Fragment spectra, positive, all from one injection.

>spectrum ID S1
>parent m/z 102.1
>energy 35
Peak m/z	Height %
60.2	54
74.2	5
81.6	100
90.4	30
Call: Best ion formula, uncertain: C5H12NO+. This scan alone may not settle the call. RT = 2122 s

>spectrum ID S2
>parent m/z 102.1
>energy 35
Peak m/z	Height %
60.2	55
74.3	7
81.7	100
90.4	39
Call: Best ion formula, uncertain: C5H12NO+. This scan alone may not settle the call. RT = 2131 s

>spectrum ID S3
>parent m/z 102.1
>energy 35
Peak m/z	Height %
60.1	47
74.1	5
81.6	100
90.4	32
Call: Best ion formula, uncertain: C5H12NO+. This scan alone may not settle the call. RT = 2030 s

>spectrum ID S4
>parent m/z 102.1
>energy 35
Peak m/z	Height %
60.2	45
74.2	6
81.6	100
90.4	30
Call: Best ion formula, uncertain: C5H12NO+. This scan alone may not settle the call. RT = 2033 s

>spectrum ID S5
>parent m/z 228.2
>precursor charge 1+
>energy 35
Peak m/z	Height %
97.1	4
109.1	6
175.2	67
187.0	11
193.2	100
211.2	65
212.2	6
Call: Best ion formula, uncertain: C13H26NO2+. This scan alone may not settle the call. RT = 2131 s

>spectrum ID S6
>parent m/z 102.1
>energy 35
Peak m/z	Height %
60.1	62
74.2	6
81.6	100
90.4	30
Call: Best ion formula, uncertain: C5H12NO+. This scan alone may not settle the call. RT = 2138 s

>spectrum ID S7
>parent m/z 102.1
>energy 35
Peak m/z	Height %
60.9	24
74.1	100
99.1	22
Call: Best ion formula, uncertain: C5H12NO+. RT = 2068 s

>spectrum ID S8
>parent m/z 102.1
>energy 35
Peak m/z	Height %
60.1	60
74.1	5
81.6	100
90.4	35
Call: Best ion formula, uncertain: C5H12NO+. This scan alone may not settle the call. RT = 2038 s

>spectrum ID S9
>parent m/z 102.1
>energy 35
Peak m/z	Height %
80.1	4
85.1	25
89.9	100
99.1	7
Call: Best ion formula, uncertain: C5H12NO+. RT = 2124 s

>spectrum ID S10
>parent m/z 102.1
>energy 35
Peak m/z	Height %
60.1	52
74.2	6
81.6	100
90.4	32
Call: Best ion formula, uncertain: C5H12NO+. This scan alone may not settle the call. RT = 2116 s

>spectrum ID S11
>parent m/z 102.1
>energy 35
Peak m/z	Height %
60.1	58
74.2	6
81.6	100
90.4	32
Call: The ion is C5H12NO+. This scan alone may not settle the call. RT = 2091 s

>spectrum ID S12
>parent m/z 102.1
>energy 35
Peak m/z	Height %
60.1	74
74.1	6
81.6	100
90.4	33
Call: The ion is C5H12NO+. This scan alone may not settle the call. RT = 2088 s

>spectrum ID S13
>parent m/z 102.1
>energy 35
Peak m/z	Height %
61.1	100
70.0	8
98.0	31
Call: Best ion formula, uncertain: C5H12NO+. This scan alone may not settle the call. RT = 2025 s

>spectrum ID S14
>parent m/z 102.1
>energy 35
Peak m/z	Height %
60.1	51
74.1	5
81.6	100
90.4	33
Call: Best ion formula, uncertain: C5H12NO+. This scan alone may not settle the call. RT = 2043 s

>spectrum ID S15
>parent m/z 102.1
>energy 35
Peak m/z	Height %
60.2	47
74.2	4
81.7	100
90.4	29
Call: Best ion formula, uncertain: C5H12NO+. This scan alone may not settle the call. RT = 2045 s

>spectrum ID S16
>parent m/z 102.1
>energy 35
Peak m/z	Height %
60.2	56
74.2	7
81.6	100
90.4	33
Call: Best ion formula, uncertain: C5H12NO+. This scan alone may not settle the call. RT = 2129 s

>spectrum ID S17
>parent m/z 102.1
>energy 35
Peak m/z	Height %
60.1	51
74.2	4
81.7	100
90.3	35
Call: Best ion formula, uncertain: C5H12NO+. This scan alone may not settle the call. RT = 2009 s

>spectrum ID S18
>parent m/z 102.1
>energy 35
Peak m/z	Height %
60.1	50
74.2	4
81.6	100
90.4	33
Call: Best ion formula, uncertain: C5H12NO+. This scan alone may not settle the call. RT = 2035 s

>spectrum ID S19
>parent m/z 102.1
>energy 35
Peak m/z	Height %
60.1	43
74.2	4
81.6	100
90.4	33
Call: Best ion formula, uncertain: C5H12NO+. This scan alone may not settle the call. RT = 2040 s

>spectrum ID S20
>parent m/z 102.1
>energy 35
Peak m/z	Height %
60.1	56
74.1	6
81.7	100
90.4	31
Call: Best ion formula, uncertain: C5H12NO+. This scan alone may not settle the call. RT = 2119 s

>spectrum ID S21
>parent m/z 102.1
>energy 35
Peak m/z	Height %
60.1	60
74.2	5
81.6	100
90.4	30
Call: Best ion formula, uncertain: C5H12NO+. This scan alone may not settle the call. RT = 2136 s

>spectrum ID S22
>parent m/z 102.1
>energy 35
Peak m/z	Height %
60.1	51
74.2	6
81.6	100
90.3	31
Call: Best ion formula, uncertain: C5H12NO+. This scan alone may not settle the call. RT = 2020 s

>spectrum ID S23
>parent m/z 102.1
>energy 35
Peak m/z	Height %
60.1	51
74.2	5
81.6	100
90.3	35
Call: Best ion formula, uncertain: C5H12NO+. This scan alone may not settle the call. RT = 2028 s

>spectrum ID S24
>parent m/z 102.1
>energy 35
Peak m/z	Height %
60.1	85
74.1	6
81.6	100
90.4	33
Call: Best ion formula, uncertain: C5H12NO+. This scan alone may not settle the call. RT = 2023 s

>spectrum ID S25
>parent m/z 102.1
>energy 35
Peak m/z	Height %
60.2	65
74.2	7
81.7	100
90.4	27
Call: Best ion formula, uncertain: C5H12NO+. This scan alone may not settle the call. RT = 2145 s

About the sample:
Listed for the study as a whole: Physcomitrium patens, blank sample
Mass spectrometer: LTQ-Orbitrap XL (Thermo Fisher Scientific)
Run details: organism: Physcomitrium patens; tissue: gametophore; treatment: 18O treatment; strain: Gransden
Study: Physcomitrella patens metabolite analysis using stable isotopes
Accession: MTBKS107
